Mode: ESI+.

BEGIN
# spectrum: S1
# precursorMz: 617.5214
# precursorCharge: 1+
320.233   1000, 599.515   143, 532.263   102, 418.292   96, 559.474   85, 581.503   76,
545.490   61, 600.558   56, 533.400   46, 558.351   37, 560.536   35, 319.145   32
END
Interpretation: Ion formula probably C36H70N2NaO4+. Another ion of the same compound would help confirm this. Retention 13.6 min.
Assigned peaks: 418.292 C23H41NNaO4+ (C13H29N lost)

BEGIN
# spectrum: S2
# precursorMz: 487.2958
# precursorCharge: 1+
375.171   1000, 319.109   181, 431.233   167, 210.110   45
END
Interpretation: [M+H]+ of C29H43O4P; best candidate, uncertain: CC(C)(C)c1cc2c(c(C(C)(C)C)c1)OP(=O)(O)Oc1c(cc(C(C)(C)C)cc1C(C)(C)C)C2. Class: Organic phosphoric acids and derivatives. Retention 14.4 min.
Assigned peaks: 319.109 C17H20O4P+ (C12H24 lost); 375.171 C21H28O4P+ (C8H16 lost); 431.233 C25H36O4P+ (C4H8 lost)
Structure candidates for C29H43O4P [M+H]+, most likely first: CC(C)(C)c1cc2c(c(C(C)(C)C)c1)OP(=O)(O)Oc1c(cc(C(C)(C)C)cc1C(C)(C)C)C2, p=0.52; CC(C)(C)c1ccc2c(C(C)(C)C)c1Cc1c(C(C)(C)C)ccc(c1C(C)(C)C)OP(=O)(O)O2, p=0.04; COP1(=O)Oc2c(cc(C(C)(C)C)cc2C(C)(C)C)-c2cc(C(C)(C)C)cc(C(C)(C)C)c2O1, p=0.04; CC(C)(C)c1cc2c(c(C(C)(C)C)c1)Cc1c(cc(C(C)(C)C)cc1C(C)(C)C)OP(=O)(O)O2, p=0.04; none of these, p=0.36

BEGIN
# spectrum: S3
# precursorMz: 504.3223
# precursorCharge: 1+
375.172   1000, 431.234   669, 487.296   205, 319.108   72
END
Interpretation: Ion formula probably C29H47NO4P+. Retention 13.1 min.
Assigned peaks: 319.108 C17H20O4P+ (C12H27N lost); 375.172 C21H28O4P+ (C8H19N lost); 431.234 C25H36O4P+ (C4H11N lost); 487.296 C29H44O4P+ (NH3 lost)
Structure candidates for C29H43O4P [M+NH4]+, most likely first: CC(C)(C)c1cc2c(c(C(C)(C)C)c1)OP(=O)(O)Oc1c(cc(C(C)(C)C)cc1C(C)(C)C)C2, p=0.47; none of these, p=0.53

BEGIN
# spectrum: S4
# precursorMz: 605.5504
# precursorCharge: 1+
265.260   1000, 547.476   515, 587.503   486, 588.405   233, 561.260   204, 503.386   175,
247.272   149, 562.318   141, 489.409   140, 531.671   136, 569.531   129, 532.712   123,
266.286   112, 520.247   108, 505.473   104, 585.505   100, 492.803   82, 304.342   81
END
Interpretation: The ion is C39H73O4+. A better scan would help confirm this. Retention 14.2 min.

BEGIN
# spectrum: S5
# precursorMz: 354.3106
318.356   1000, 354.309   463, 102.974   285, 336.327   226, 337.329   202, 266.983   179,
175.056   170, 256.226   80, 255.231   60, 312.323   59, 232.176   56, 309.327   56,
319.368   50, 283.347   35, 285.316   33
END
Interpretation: Likely siloxane background ion. A better scan would help confirm this. Retention 13.2 min.

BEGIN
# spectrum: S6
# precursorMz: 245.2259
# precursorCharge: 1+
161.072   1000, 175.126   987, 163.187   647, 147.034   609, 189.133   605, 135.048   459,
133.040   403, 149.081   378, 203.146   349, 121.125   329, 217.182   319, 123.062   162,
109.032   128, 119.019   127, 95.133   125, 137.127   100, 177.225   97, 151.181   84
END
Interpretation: The ion is C18H29+. A better scan would help confirm this. Some main peaks are unassigned, so the spectrum may be mixed. Retention 13.0 min.

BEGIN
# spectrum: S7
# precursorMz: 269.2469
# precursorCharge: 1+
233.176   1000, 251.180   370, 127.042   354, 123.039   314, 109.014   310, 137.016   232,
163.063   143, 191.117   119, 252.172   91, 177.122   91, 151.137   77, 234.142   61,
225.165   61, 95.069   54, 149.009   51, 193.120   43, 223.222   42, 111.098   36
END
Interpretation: Ion formula probably C17H33O2+. A better scan would help confirm this. Some main peaks are unassigned, so the spectrum may be mixed. Retention 13.1 min.

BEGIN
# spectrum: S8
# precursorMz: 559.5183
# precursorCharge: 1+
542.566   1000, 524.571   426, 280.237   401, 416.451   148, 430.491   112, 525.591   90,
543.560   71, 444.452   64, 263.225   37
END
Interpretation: Ion formula probably C36H67N2O2+. A better scan would help confirm this. Some main peaks are unassigned, so the spectrum may be mixed. Retention 13.8 min.

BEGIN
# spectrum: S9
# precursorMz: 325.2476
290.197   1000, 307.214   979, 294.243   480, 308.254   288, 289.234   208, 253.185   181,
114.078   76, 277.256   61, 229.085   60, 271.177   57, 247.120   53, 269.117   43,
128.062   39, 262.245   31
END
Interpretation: Ion formula probably C18H33N2O3+. A better scan would help confirm this. Retention 15.1 min.

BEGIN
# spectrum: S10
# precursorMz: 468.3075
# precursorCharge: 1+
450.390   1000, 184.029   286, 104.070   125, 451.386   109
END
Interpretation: The ion is C22H47NO7P+. A better scan would help confirm this. Some main peaks are unassigned, so the spectrum may be mixed. Retention 14.0 min.

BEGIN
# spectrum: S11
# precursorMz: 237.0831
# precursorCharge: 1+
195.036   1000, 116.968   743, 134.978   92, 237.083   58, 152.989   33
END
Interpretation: Probably not a sample metabolite as such: calcium adduct ion, CaC8H21O3S+. Retention 13.4 min.

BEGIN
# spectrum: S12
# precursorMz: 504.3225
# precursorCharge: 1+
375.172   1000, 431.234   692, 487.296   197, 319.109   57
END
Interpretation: Ion formula probably C29H47NO4P+. Retention 15.3 min.
Assigned peaks: 319.109 C17H20O4P+ (C12H27N lost); 375.172 C21H28O4P+ (C8H19N lost); 431.234 C25H36O4P+ (C4H11N lost); 487.296 C29H44O4P+ (NH3 lost)
Structure candidates for C29H43O4P [M+NH4]+, most likely first: CC(C)(C)c1cc2c(c(C(C)(C)C)c1)OP(=O)(O)Oc1c(cc(C(C)(C)C)cc1C(C)(C)C)C2, p=0.47; none of these, p=0.53

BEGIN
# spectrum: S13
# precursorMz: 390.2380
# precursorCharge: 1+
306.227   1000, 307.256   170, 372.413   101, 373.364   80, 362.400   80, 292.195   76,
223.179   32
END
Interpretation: Ion formula probably C21H32N3O4+. A better scan would help confirm this. Some main peaks are unassigned, so the spectrum may be mixed. Retention 15.0 min.

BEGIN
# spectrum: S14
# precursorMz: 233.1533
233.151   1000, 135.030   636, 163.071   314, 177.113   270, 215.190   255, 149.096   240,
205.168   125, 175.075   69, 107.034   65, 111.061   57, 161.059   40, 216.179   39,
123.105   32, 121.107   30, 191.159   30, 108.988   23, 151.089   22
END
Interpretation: By mass alone: 149.096 C10H13O+. Retention 12.5 min.

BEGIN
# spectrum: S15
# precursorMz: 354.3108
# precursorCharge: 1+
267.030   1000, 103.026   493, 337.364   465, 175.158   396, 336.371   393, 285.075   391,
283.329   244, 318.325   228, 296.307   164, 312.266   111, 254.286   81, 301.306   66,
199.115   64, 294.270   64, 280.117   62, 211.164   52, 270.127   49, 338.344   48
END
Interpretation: Likely siloxane background ion. A better scan would help confirm this. Retention 14.3 min.

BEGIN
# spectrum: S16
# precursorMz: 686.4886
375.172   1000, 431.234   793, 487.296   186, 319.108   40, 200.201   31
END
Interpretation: Ranked ion formulas (unconfirmed): C41H69NO5P+ 0.36. Retention 13.2 min.

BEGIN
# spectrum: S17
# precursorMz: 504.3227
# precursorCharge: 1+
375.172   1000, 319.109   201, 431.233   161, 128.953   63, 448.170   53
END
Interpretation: Likely formula C29H43O4P ([M+NH4]+, ion C29H47NO4P+). Retention 14.3 min.
Assigned peaks: 319.109 C17H20O4P+ (C12H27N lost); 375.172 C21H28O4P+ (C8H19N lost); 431.233 C25H36O4P+ (C4H11N lost)
Structure candidates for C29H43O4P [M+NH4]+, most likely first: CC(C)(C)c1cc2c(c(C(C)(C)C)c1)OP(=O)(O)Oc1c(cc(C(C)(C)C)cc1C(C)(C)C)C2, p=0.36; none of these, p=0.64

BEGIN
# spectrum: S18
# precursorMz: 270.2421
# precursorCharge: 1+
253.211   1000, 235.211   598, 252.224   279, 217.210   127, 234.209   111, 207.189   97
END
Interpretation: Ion formula probably C16H32NO2+. A better scan would help confirm this. Some main peaks are unassigned, so the spectrum may be mixed. Retention 13.0 min.

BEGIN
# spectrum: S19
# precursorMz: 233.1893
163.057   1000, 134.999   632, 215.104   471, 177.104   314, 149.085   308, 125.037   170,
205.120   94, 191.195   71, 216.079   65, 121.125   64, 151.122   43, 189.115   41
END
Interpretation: The ion is C16H25O+. A better scan would help confirm this. Some main peaks are unassigned, so the spectrum may be mixed. Retention 15.0 min.

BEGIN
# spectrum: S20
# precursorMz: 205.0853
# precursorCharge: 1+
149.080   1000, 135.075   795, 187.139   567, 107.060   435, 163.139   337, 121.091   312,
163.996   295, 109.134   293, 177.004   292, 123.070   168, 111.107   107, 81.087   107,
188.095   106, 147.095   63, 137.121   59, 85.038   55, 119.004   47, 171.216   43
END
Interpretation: The ion is C12H13O3+. A better scan would help confirm this. Some main peaks are unassigned, so the spectrum may be mixed. Retention 13.7 min.

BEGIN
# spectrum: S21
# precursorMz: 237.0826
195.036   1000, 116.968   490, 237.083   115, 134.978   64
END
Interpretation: Probably not a sample metabolite as such: calcium adduct ion, CaC8H21O3S+. Retention 14.4 min.

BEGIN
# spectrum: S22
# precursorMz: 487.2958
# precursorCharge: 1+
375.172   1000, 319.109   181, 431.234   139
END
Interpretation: [M+H]+ of C29H43O4P; best candidate, uncertain: CC(C)(C)c1cc2c(c(C(C)(C)C)c1)OP(=O)(O)Oc1c(cc(C(C)(C)C)cc1C(C)(C)C)C2. Class: Organic phosphoric acids and derivatives. Retention 13.1 min.
Assigned peaks: 319.109 C17H20O4P+ (C12H24 lost); 375.172 C21H28O4P+ (C8H16 lost); 431.234 C25H36O4P+ (C4H8 lost)
Structure candidates for C29H43O4P [M+H]+, most likely first: CC(C)(C)c1cc2c(c(C(C)(C)C)c1)OP(=O)(O)Oc1c(cc(C(C)(C)C)cc1C(C)(C)C)C2, p=0.54; CC(C)(C)c1ccc2c(C(C)(C)C)c1Cc1c(C(C)(C)C)ccc(c1C(C)(C)C)OP(=O)(O)O2, p=0.04; COP1(=O)Oc2c(cc(C(C)(C)C)cc2C(C)(C)C)-c2cc(C(C)(C)C)cc(C(C)(C)C)c2O1, p=0.04; CC(C)(C)c1cc2c(c(C(C)(C)C)c1)Cc1c(cc(C(C)(C)C)cc1C(C)(C)C)OP(=O)(O)O2, p=0.04; none of these, p=0.34

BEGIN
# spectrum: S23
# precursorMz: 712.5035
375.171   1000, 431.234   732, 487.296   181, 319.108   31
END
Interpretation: Ranked ion formulas (unconfirmed): C45H66N3O4+ 0.23. Retention 15.1 min.

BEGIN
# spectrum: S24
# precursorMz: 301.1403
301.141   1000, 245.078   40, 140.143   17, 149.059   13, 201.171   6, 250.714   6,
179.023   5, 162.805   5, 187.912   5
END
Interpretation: Ion formula probably C16H22NaO4+. Retention 13.8 min.
Assigned peaks: 149.059 C9H9O2+ (C7H13NaO2 lost); 245.078 C12H14NaO4+ (C4H8 lost); 301.141 C16H22NaO4+ precursor
Structure candidates for C16H22O4 [M+Na]+, most likely first: ditert-butyl benzene-1,4-dicarboxylate, CC(C)(C)OC(=O)c1ccc(C(=O)OC(C)(C)C)cc1, p=0.11; none of these, p=0.89

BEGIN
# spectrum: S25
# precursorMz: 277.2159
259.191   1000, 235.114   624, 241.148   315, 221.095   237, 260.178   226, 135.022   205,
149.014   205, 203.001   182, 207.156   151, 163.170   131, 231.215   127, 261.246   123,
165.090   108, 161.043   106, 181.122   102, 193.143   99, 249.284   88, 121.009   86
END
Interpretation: The ion is C18H29O2+. A better scan would help confirm this. Some main peaks are unassigned, so the spectrum may be mixed. Retention 12.5 min.

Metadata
Sample origin: Homo sapiens
MS platform: LTQ Orbitrap Velos
Study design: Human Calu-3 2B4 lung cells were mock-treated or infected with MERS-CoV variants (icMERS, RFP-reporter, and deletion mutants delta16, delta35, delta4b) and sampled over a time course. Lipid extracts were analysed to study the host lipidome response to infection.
This injection: method: lipidomics, positive mode; treatment: MERS-CoV delta4b mutant infection; time: 7 hours; material: Calu-3 2B4 cells
Dataset: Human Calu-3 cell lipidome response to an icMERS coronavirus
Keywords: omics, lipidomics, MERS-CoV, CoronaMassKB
